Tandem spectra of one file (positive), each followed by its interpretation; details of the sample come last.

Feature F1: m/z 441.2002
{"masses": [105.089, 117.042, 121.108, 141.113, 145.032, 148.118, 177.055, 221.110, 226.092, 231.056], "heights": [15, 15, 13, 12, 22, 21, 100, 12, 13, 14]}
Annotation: Ion formula probably C24H29N2O6+. This scan alone may not settle the call. RT = 254 s

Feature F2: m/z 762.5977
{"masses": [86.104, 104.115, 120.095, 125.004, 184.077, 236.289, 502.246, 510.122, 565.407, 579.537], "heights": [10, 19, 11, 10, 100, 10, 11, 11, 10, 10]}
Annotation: Ion formula probably C42H85NO8P+. RT = 400 s

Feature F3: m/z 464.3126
{"masses": [81.084, 98.993, 292.301, 292.361, 293.302, 310.312, 311.308, 390.279, 446.303, 464.318], "heights": [10, 10, 100, 14, 30, 40, 10, 17, 13, 14], "annotation": ["", "", "C20H38N+ (loss of C3H9O6P)", "", "", "C20H40NO+ (loss of C3H7O5P)", "", "C20H41NO4P+ (loss of C3H6O2)", "C23H45NO5P+ (loss of H2O)", "precursor"]}
Annotation: Tentatively the lipid LPE O-18:2 (C23H46NO6P, [M+H]+). RT = 428 s

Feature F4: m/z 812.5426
{"masses": [146.985, 184.077, 208.002, 605.547, 606.554, 627.534, 631.555, 751.519, 810.599, 812.539], "heights": [16, 77, 100, 20, 9, 18, 17, 9, 24, 32], "annotation": ["", "C12H10NO+", "", "C39H73O4+", "", "C41H71O4+ (loss of C3H8NO6P)", "", "", "", "precursor"]}
Annotation: Ion formula probably C44H79NO10P+. RT = 509 s

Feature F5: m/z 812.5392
{"masses": [146.984, 184.076, 208.000, 605.545, 627.533, 628.538, 631.564, 751.520, 810.594, 812.531], "heights": [23, 69, 100, 21, 25, 12, 23, 12, 10, 18], "annotation": ["C4H4O4P+", "C12H10NO+", "C5H7NO6P+", "", "C41H71O4+ (loss of C3H8NO6P)", "", "C41H75O4+ (loss of C3H4NO6P)", "", "", ""]}
Annotation: Tentatively the lipid PS 38:4 (C44H78NO10P, [M+H]+). RT = 512 s

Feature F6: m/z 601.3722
{"masses": [159.083, 163.120, 164.117, 267.124, 268.123, 285.139, 323.185, 433.185, 471.233, 527.302], "heights": [16, 35, 17, 100, 16, 23, 83, 21, 31, 33], "annotation": ["", "", "", "C14H19O5+", "", "", "C18H27O5+", "C23H29O8+ (loss of C12H24)", "", "C31H43O7+ (loss of C4H10O)"]}
Annotation: C35H53O8+; most likely C35H52O8 as [M+H]+. No structure assigned. Likely class: Benzene and substituted derivatives. This scan alone may not settle the call. RT = 516 s

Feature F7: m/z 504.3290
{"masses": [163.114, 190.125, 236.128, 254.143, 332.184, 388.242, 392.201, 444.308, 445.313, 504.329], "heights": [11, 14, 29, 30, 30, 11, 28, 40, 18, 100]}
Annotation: The ion is C27H47NNaO6+. This scan alone may not settle the call. RT = 532 s

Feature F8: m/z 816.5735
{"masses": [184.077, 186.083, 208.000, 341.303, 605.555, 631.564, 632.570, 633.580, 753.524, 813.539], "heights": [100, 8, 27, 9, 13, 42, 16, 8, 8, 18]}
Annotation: The ion is C44H83NO10P+. RT = 569 s

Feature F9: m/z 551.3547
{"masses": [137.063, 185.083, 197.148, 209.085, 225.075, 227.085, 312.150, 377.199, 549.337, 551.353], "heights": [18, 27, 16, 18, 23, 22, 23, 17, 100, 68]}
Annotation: The ion is C29H52NaO8+. This scan alone may not settle the call. RT = 570 s

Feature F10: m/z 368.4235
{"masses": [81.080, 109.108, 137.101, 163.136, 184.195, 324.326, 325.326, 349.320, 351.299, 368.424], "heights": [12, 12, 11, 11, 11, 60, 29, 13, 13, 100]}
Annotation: Ion formula probably C25H54N+. This scan alone may not settle the call. Some main peaks are unassigned, so the spectrum may be mixed. RT = 589 s

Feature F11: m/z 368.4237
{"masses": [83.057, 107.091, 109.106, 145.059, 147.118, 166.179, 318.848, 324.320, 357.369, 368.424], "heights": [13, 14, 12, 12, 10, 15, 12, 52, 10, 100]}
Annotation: Ion formula probably C25H54N+. This scan alone may not settle the call. Some main peaks are unassigned, so the spectrum may be mixed. RT = 596 s

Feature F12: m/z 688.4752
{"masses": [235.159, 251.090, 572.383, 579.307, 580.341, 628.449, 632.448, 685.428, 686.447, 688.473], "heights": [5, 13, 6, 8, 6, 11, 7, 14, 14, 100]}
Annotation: No formula scored well. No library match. RT = 618 s

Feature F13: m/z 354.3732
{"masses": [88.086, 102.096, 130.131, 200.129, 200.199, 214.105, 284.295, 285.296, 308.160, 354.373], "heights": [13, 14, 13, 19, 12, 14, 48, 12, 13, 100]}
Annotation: C23H48NO+; most likely C23H47NO as [M+H]+. No structure assigned. RT = 620 s

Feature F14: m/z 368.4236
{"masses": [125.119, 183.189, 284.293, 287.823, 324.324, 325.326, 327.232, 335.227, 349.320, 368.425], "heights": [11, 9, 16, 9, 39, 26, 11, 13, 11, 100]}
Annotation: Ion formula probably C25H54N+. This scan alone may not settle the call. Some main peaks are unassigned, so the spectrum may be mixed. RT = 630 s

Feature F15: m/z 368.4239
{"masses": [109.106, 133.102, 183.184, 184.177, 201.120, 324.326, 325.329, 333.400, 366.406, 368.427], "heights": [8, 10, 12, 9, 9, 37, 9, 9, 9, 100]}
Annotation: Ion formula probably C25H54N+. This scan alone may not settle the call. RT = 632 s

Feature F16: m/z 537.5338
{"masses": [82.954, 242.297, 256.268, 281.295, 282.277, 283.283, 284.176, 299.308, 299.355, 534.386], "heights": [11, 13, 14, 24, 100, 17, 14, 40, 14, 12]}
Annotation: Ion formula probably C34H69N2O2+. RT = 644 s

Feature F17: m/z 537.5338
{"masses": [103.079, 266.189, 281.295, 282.281, 283.280, 284.280, 299.307, 319.799, 395.242, 415.799], "heights": [10, 12, 33, 100, 25, 10, 44, 10, 10, 11], "annotation": ["", "", "C18H37N2+", "C18H36NO+", "", "", "C18H39N2O+", "", "", ""]}
Annotation: C34H69N2O2+; most likely C34H68N2O2 as [M+H]+. No structure assigned. Likely class: Fatty Acyls. RT = 645 s.
Ranked candidates for C34H68N2O2 [M+H]+: N-[2-(hexadecanoylamino)ethyl]hexadecanamide, CCCCCCCCCCCCCCCC(=O)NCCNC(=O)CCCCCCCCCCCCCCC, p=38% | 2-hexyl-N-[2-(2-hexyldecanoylamino)ethyl]decanamide, CCCCCCCCC(CCCCCC)C(=O)NCCNC(=O)C(CCCCCC)CCCCCCCC, p=5% | other, p=57%

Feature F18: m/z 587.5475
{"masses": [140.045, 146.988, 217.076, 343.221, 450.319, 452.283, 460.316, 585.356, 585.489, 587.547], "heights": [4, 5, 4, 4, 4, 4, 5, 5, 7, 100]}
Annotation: Ion formula probably C36H72N2NaO2+. Another ion of the same compound would help confirm this. RT = 656 s

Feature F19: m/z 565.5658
{"masses": [242.947, 281.300, 282.280, 283.282, 299.305, 309.325, 310.313, 327.337, 562.390, 563.424], "heights": [11, 14, 100, 33, 25, 21, 71, 21, 11, 13], "annotation": ["", "", "C18H36NO+", "", "C18H39N2O+", "C20H41N2+", "", "C20H43N2O+", "", ""]}
Annotation: Ion formula probably C36H73N2O2+. RT = 656 s.
Ranked candidates for C36H72N2O2 [M+H]+: N-[2-(hexadecanoylamino)ethyl]octadecanamide, CCCCCCCCCCCCCCCCCC(=O)NCCNC(=O)CCCCCCCCCCCCCCC, p=35% | N-[4-(hexadecanoylamino)butyl]hexadecanamide, CCCCCCCCCCCCCCCC(=O)NCCCCNC(=O)CCCCCCCCCCCCCCC, p=9% | other, p=56%

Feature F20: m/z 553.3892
{"masses": [87.055, 263.195, 263.204, 313.180, 314.185, 550.432, 550.625, 551.356, 551.626, 553.387], "heights": [12, 17, 12, 100, 38, 13, 37, 18, 21, 43], "annotation": ["", "", "", "C20H25O3+", "", "", "", "", "", "precursor"]}
Annotation: [M+Na]+ of C33H54O5; probably vitamin e succinate, Cc1c(C)c2c(c(C)c1OC(=O)CCC(=O)O)CCC(C)(CCCC(C)CCCC(C)CCCC(C)C)O2 or a near isomer. This scan alone may not settle the call. RT = 661 s.
Ranked candidates for C33H54O5 [M+Na]+: vitamin e succinate, Cc1c(C)c2c(c(C)c1OC(=O)CCC(=O)O)CCC(C)(CCCC(C)CCCC(C)CCCC(C)C)O2, p=44% | other, p=56%

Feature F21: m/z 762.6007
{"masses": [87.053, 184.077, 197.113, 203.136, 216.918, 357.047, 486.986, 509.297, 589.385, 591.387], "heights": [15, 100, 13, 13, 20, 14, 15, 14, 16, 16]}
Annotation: Ion formula probably C42H85NO8P+. RT = 735 s

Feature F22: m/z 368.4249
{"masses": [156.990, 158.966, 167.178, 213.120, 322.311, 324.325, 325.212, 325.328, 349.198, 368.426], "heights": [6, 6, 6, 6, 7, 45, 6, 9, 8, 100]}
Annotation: Ion formula probably C25H54N+. RT = 755 s

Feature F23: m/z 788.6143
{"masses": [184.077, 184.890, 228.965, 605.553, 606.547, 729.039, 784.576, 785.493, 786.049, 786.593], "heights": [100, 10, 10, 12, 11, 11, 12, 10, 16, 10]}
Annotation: Ion formula probably C44H87NO8P+. RT = 778 s

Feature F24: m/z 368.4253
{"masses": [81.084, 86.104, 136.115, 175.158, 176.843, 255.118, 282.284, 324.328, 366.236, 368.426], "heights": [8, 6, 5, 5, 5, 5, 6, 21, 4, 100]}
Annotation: Ion formula probably C25H54N+. This scan alone may not settle the call. RT = 788 s

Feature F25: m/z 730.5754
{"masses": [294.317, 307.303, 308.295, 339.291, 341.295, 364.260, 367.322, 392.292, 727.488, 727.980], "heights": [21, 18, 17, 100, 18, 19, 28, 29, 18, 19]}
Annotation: C41H81NO7P+; most likely C41H80NO7P as [M+H]+. No structure assigned. RT = 788 s

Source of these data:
Species: Mus musculus
Mass spectrometer: maXis
Preparation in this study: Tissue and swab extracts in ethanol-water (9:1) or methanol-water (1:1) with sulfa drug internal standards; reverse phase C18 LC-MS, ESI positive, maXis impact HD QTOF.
Run details: health: healthy; genotype: germ free; extract: ethanol-water (9:1); sex: female; method: extraction ethanol-water (9:1); C18 positive ESI
Project: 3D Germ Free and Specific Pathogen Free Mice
Tags: mouse
Repository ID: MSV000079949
